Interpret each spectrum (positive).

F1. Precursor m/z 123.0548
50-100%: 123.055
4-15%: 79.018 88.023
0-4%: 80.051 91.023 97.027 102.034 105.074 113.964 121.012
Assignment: Tentative composition C6H7N2O+. A better scan would help confirm this. It comes off at 6.4 min.

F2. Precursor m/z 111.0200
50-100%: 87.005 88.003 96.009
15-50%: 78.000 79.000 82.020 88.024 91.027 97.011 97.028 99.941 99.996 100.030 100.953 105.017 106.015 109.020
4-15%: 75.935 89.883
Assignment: Tentative composition C2H8O3P+. A better scan would help confirm this. Much of the strong signal is not assigned to this ion. It comes off at 6.4 min.

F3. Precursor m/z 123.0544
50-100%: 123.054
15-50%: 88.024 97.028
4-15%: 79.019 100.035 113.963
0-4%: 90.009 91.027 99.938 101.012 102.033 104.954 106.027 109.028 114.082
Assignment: Tentative composition C6H7N2O+. A better scan would help confirm this. It comes off at 6.4 min.

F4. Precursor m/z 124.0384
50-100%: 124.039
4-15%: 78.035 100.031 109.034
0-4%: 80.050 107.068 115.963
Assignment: Ion formula C6H6NO2+; adduct and structure open. A better scan would help confirm this. It comes off at 6.4 min.

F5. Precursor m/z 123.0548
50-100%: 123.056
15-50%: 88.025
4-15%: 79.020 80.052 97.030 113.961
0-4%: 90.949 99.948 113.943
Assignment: Tentative composition C6H7N2O+. A better scan would help confirm this. It comes off at 6.4 min.

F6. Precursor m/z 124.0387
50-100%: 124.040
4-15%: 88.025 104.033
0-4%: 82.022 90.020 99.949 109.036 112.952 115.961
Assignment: Tentative composition C6H6NO2+. A better scan would help confirm this. It comes off at 6.4 min.

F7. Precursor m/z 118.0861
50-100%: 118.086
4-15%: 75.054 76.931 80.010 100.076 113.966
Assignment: Ion formula C5H12NO2+; adduct and structure open. It comes off at 6.5 min.

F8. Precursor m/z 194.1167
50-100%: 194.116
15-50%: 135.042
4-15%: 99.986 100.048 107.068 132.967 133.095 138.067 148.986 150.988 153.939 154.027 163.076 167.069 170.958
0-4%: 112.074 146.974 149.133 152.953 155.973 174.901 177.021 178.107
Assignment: Tentative composition C11H16NO2+. A better scan would help confirm this. It comes off at 6.5 min.

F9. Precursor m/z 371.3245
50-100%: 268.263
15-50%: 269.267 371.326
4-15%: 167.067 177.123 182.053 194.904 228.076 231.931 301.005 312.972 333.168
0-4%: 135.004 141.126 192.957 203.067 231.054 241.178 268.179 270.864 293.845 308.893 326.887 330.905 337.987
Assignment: Ion formula C21H43N2O3+; adduct and structure open. A better scan would help confirm this. It comes off at 6.5 min.
Annotated peaks: 177.123 C7H17N2O3+; 268.263 C17H34NO+; 371.326 C21H43N2O3+ precursor

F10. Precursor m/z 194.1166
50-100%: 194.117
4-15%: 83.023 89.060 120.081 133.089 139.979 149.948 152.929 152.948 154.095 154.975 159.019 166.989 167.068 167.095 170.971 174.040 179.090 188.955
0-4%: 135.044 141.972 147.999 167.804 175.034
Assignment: Tentative composition C11H16NO2+. A better scan would help confirm this. It comes off at 6.5 min.

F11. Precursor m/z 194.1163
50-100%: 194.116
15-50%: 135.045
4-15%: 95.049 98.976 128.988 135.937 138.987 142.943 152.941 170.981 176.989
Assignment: Tentative composition C11H16NO2+. A better scan would help confirm this. It comes off at 6.6 min.

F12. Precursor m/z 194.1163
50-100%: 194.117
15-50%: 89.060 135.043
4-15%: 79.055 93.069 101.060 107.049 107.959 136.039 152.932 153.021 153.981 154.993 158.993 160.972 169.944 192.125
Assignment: Ion C11H16NO2+, likely [M+H]+ of C11H15NO2; structure open. A better scan would help confirm this. It comes off at 6.6 min.
Structure candidates for C11H15NO2 [M+H]+, most likely first: 0.13 1,3-Benzodioxolylbutanamine, CCC(N)Cc1ccc2c(c1)OCO2; 0.03 CC(N)CCc1ccc2cc1OCO2; 0.84 not listed
Annotated peaks: 79.055 C6H7+; 93.069 C7H9+; 101.060 C5H9O2+ loss of C6H7N; 107.049 C7H7O+ loss of C4H9NO; 135.043 C8H7O2+ loss of C3H9N; 136.039 C7H6NO2+ loss of C4H10; 194.117 C11H16NO2+ precursor

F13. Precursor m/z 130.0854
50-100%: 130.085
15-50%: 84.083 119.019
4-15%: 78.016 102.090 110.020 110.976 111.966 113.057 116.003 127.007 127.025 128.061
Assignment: Ion formula C6H12NO2+; adduct and structure open. A better scan would help confirm this. It comes off at 6.6 min.

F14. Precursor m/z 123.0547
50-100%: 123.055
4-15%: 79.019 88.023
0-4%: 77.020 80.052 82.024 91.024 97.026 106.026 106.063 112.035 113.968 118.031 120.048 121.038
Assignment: Ion C6H7N2O+, likely [M+H]+ of C6H6N2O; structure open. It comes off at 6.6 min.

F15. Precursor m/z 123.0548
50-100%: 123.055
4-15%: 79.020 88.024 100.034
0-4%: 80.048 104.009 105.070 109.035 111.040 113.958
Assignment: Tentative composition C6H7N2O+. A better scan would help confirm this. It comes off at 6.6 min.

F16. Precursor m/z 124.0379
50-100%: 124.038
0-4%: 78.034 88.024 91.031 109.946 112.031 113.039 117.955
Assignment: Tentative composition C6H6NO2+. A better scan would help confirm this. It comes off at 6.6 min.

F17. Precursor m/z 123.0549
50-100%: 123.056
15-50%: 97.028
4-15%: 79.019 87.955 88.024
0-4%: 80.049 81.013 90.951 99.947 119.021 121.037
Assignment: Ion C6H7N2O+, likely [M+H]+ of C6H6N2O; structure open. It comes off at 6.6 min.

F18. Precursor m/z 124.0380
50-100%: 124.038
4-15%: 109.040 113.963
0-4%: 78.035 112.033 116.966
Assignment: Ion formula C6H6NO2+; adduct and structure open. A better scan would help confirm this. It comes off at 6.7 min.

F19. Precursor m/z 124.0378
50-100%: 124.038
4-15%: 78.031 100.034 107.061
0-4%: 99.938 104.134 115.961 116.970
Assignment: Tentative composition C6H6NO2+. A better scan would help confirm this. It comes off at 6.7 min.

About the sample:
Instrument: maXis
This injection: run type: blank
Data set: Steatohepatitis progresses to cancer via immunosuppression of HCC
